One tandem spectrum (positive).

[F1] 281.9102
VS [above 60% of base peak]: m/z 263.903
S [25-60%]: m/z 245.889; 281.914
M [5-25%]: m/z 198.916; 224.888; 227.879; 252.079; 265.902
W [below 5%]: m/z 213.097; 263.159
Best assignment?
Losses from the precursor: 2 H2O to 245.889, 3 H2O to 227.879. No formula scored well. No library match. Retention time: 47 s.

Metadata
Sample origin: Homo sapiens
Acquired on: maXis
Study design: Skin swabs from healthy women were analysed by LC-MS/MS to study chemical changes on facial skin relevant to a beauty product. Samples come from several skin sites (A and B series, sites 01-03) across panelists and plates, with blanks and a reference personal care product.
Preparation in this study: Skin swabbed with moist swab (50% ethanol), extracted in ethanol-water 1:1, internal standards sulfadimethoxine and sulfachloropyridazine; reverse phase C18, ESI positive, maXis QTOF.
Sample metadata: method: C18 reverse phase, ESI positive, maXis; extract: ethanol-water 1:1; material: facial skin swab; clinical group: healthy
Data set: Shiseido skin samples
